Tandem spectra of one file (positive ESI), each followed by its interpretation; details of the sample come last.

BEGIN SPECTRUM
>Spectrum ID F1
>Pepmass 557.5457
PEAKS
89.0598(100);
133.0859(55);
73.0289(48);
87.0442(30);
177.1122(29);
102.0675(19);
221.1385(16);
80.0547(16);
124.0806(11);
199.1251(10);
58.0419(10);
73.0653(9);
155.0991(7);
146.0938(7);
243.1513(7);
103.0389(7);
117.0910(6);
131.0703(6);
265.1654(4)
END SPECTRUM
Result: Low-mass fragments fit 131.0703 C6H11O3+, 117.0910 C6H13O2+, 103.0389 C4H7O3+, 89.0598 C4H9O2+, 87.0442 C4H7O2+, 73.0653 C4H9O+, 73.0289 C3H5O2+. Formula: undetermined. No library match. The spectrum may be mixed. Elutes at 11.0 min. Collision energy 30.

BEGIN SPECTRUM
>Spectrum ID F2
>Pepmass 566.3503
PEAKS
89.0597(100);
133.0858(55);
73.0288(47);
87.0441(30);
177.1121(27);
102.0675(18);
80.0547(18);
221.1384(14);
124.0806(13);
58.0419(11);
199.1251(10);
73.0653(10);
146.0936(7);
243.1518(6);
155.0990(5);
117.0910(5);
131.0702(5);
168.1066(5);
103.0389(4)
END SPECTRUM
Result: Low-mass fragments fit 89.0597 C4H9O2+, 87.0441 C4H7O2+, 73.0653 C4H9O+, 73.0288 C3H5O2+. Formula: undetermined. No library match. The spectrum may be mixed. Elutes at 11.1 min. Collision energy 30.

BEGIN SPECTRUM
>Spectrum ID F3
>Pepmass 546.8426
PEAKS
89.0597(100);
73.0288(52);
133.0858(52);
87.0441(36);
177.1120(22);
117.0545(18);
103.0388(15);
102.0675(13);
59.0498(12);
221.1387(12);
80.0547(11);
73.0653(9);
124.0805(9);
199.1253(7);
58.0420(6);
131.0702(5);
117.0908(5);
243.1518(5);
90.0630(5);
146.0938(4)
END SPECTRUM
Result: Low-mass fragments fit 131.0702 C6H11O3+, 117.0545 C5H9O3+, 103.0388 C4H7O3+, 89.0597 C4H9O2+, 87.0441 C4H7O2+, 73.0653 C4H9O+, 73.0288 C3H5O2+, 59.0498 C3H7O+. Formula: undetermined. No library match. The spectrum may be mixed. Elutes at 11.1 min. Collision energy 30.

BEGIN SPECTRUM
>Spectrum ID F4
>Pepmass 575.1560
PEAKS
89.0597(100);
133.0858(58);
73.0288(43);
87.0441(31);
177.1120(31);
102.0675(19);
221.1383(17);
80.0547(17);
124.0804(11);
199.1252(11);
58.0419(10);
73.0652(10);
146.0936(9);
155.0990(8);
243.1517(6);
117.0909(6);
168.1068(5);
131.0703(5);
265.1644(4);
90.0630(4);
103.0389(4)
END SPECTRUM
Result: Low-mass fragments fit 117.0909 C6H13O2+, 89.0597 C4H9O2+, 87.0441 C4H7O2+, 73.0652 C4H9O+, 73.0288 C3H5O2+. Formula: undetermined. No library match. The spectrum may be mixed. Elutes at 11.1 min. Collision energy 30.

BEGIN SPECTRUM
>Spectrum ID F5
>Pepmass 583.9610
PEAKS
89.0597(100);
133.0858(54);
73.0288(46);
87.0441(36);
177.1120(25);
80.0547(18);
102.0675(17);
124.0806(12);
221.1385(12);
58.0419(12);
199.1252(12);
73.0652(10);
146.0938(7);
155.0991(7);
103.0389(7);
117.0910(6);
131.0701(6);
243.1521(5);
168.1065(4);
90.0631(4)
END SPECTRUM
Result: Low-mass fragments fit 131.0701 C6H11O3+, 117.0910 C6H13O2+, 103.0389 C4H7O3+, 89.0597 C4H9O2+, 87.0441 C4H7O2+, 73.0652 C4H9O+, 73.0288 C3H5O2+. Formula: undetermined. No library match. The spectrum may be mixed. Elutes at 11.1 min. Collision energy 30.

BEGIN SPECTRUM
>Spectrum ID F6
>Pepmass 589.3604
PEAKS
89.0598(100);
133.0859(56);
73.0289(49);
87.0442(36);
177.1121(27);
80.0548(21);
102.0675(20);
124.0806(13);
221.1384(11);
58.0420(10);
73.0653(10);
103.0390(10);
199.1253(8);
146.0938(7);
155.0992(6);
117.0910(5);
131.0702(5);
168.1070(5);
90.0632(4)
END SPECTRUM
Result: Low-mass fragments fit 131.0702 C6H11O3+, 117.0910 C6H13O2+, 103.0390 C4H7O3+, 89.0598 C4H9O2+, 87.0442 C4H7O2+, 73.0653 C4H9O+, 73.0289 C3H5O2+. Formula: undetermined. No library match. The spectrum may be mixed. Elutes at 11.1 min. Collision energy 30.

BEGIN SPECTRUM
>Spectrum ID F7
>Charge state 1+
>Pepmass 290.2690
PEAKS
290.2689(100) C16H36NO3+ (precursor);
228.2323(40) C14H30NO+;
88.0757(13) C4H10NO+;
102.0912(8) C5H12NO+;
70.0656(5) C4H8N+;
272.2580(3) C16H34NO2+;
229.2357(3);
57.0705(2) C4H9+
END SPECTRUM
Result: Likely 2-[decyl-[2-(2-hydroxyethoxy)ethyl]amino]ethanol, CCCCCCCCCCN(CCO)CCOCCO or a close isomer (C16H35NO3, [M+H]+). Likely class: Organonitrogen compounds. Estimated probability 0.72. Elutes at 11.1 min. Collision energy 30.
Chance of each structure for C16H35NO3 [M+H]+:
2-[decyl-[2-(2-hydroxyethoxy)ethyl]amino]ethanol, CCCCCCCCCCN(CCO)CCOCCO: 0.72
other: 0.28

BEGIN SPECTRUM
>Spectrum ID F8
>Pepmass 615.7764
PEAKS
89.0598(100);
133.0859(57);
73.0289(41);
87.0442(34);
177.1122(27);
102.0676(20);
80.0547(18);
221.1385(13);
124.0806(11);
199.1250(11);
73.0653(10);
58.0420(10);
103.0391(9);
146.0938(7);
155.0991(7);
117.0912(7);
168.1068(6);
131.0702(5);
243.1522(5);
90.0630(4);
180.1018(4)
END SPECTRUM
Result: Low-mass fragments fit 131.0702 C6H11O3+, 117.0912 C6H13O2+, 103.0391 C4H7O3+, 89.0598 C4H9O2+, 87.0442 C4H7O2+, 73.0653 C4H9O+, 73.0289 C3H5O2+. Formula: undetermined. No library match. The spectrum may be mixed. Elutes at 11.2 min. Collision energy 30.

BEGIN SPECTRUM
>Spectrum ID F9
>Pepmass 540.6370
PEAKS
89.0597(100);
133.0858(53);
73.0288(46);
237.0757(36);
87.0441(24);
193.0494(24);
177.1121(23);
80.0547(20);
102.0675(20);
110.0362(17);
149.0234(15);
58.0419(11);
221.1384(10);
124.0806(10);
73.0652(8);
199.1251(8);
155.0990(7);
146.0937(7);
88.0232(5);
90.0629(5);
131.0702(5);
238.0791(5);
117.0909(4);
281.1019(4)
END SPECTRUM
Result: Low-mass fragments fit 89.0597 C4H9O2+, 87.0441 C4H7O2+, 73.0652 C4H9O+, 73.0288 C3H5O2+. Formula: undetermined. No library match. The spectrum may be mixed. Elutes at 11.2 min. Collision energy 30.

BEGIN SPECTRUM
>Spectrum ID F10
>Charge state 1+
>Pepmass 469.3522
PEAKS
397.3097(100) C27H41O2+;
255.2106(99) C19H27+;
253.1949(98) C19H25+;
379.2995(83) C27H39O+;
415.3204(73) C27H43O3+;
89.0597(63);
271.2055(58);
311.2371(50);
433.3318(48) C27H45O4+;
293.2263(46);
73.0288(46) C3H5O2+;
133.0857(40);
469.3509(29) C27H49O6+ (precursor);
115.0754(29) C6H11O2+;
71.0496(28) C4H7O+;
143.1065(27) C8H15O2+;
159.1166(27) C12H15+;
283.2419(24);
329.2474(24);
281.2256(24);
109.1012(23) C8H13+;
145.1013(22) C11H13+;
273.2215(22);
361.2889(22);
185.1325(21) C14H17+;
211.1485(21) C16H19+;
102.0674(20);
87.0441(20) C4H7O2+
END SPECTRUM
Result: C27H49O6+; most likely C27H48O6 as [M+H]+. No structure assigned. Likely class: Steroids and steroid derivatives. Estimated probability 0.90. Elutes at 11.2 min. Collision energy 30.

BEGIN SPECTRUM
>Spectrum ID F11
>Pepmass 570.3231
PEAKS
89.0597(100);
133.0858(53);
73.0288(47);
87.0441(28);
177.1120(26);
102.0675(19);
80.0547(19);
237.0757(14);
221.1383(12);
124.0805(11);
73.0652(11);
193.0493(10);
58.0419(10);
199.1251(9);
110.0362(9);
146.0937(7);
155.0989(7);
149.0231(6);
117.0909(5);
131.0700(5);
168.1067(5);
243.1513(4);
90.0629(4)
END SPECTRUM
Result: Low-mass fragments fit 117.0909 C6H13O2+, 89.0597 C4H9O2+, 87.0441 C4H7O2+, 73.0652 C4H9O+, 73.0288 C3H5O2+. Formula: undetermined. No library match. The spectrum may be mixed. Elutes at 11.3 min. Collision energy 30.

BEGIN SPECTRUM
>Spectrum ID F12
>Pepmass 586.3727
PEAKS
89.0597(100);
133.0858(51);
73.0288(40) C3H5O2+;
87.0441(27) C4H7O2+;
177.1121(24);
80.0547(18);
102.0675(16);
221.1384(14);
237.0756(11) C12H13O5+;
73.0652(11) C4H9O+;
124.0806(10);
193.0494(10) C10H9O4+;
58.0419(9);
110.0362(8);
199.1250(6);
146.0936(6);
155.0990(6);
243.1514(6);
117.0909(6) C6H13O2+;
149.0234(5) C8H5O3+;
90.0629(4);
131.0702(4) C6H11O3+
END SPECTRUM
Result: Best ion formula, uncertain: C34H52NO7+. The call may need more than this one scan. Estimated probability 0.54. The spectrum may be mixed. Elutes at 11.3 min. Collision energy 30.

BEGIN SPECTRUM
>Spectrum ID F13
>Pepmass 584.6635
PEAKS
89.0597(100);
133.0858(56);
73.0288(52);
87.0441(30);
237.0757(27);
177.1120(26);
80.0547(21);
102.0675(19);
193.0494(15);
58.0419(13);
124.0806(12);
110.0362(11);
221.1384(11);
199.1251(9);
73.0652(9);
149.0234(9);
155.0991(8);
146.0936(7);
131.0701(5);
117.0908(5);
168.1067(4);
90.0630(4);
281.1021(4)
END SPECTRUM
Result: Low-mass fragments fit 131.0701 C6H11O3+, 89.0597 C4H9O2+, 87.0441 C4H7O2+, 73.0652 C4H9O+, 73.0288 C3H5O2+. Formula: undetermined. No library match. The spectrum may be mixed. Elutes at 11.3 min. Collision energy 30.

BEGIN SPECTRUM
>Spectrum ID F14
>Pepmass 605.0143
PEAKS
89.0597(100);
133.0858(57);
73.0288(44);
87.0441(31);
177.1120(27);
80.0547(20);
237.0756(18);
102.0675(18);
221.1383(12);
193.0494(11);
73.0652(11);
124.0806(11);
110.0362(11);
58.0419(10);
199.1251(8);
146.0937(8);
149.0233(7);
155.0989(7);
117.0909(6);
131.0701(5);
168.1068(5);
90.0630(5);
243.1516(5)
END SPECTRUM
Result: Low-mass fragments fit 117.0909 C6H13O2+, 89.0597 C4H9O2+, 87.0441 C4H7O2+, 73.0652 C4H9O+, 73.0288 C3H5O2+. Ranked ion formulas (unconfirmed): C14H23O22P2+, score 0.47. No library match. The spectrum may be mixed. Elutes at 11.3 min. Collision energy 30.

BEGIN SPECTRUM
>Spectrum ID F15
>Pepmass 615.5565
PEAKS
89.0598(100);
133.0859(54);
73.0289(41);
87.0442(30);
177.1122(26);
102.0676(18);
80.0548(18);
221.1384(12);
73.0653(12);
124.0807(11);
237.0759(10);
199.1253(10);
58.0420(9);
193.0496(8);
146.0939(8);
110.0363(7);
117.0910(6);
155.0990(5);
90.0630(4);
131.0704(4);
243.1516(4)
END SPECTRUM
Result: Low-mass fragments fit 117.0910 C6H13O2+, 89.0598 C4H9O2+, 87.0442 C4H7O2+, 73.0653 C4H9O+, 73.0289 C3H5O2+. Formula: undetermined. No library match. The spectrum may be mixed. Elutes at 11.3 min. Collision energy 30.

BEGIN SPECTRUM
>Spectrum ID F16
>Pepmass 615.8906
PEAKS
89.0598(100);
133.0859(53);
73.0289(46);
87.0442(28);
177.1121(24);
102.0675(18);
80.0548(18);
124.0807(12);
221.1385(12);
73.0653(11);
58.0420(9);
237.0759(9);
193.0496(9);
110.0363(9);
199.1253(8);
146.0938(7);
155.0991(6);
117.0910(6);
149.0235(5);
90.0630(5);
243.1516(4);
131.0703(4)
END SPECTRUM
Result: Low-mass fragments fit 117.0910 C6H13O2+, 89.0598 C4H9O2+, 87.0442 C4H7O2+, 73.0653 C4H9O+, 73.0289 C3H5O2+. Formula: undetermined. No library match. The spectrum may be mixed. Elutes at 11.3 min. Collision energy 30.

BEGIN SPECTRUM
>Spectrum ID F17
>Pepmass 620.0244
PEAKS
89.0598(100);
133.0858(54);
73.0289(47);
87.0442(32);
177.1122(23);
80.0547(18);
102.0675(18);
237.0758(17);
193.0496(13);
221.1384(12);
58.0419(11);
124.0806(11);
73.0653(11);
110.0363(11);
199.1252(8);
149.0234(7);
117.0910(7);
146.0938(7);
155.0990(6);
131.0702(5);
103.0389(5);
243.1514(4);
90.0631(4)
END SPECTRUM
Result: Low-mass fragments fit 117.0910 C6H13O2+, 89.0598 C4H9O2+, 87.0442 C4H7O2+, 73.0653 C4H9O+, 73.0289 C3H5O2+. Formula: undetermined. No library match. The spectrum may be mixed. Elutes at 11.3 min. Collision energy 30.

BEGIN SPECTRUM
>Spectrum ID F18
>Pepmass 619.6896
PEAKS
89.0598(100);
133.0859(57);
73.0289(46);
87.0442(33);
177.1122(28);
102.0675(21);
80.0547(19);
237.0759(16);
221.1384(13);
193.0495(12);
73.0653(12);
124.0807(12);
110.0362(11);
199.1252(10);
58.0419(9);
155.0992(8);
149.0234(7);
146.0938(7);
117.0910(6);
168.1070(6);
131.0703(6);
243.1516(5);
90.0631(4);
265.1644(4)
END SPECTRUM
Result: Low-mass fragments fit 131.0703 C6H11O3+, 117.0910 C6H13O2+, 89.0598 C4H9O2+, 87.0442 C4H7O2+, 73.0653 C4H9O+, 73.0289 C3H5O2+. Formula: undetermined. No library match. The spectrum may be mixed. Elutes at 11.3 min. Collision energy 30.

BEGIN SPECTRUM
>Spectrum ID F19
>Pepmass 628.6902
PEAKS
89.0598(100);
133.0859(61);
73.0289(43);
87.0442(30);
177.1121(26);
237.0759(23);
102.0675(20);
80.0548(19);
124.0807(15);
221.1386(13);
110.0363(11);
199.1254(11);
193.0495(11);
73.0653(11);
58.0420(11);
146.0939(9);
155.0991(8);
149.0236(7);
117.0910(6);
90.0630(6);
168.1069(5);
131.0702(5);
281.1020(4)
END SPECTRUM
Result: Low-mass fragments fit 117.0910 C6H13O2+, 89.0598 C4H9O2+, 87.0442 C4H7O2+, 73.0653 C4H9O+, 73.0289 C3H5O2+. Formula: undetermined. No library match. The spectrum may be mixed. Elutes at 11.4 min. Collision energy 30.

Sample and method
Acquired on: Thermo Scientific Q Exactive Plus
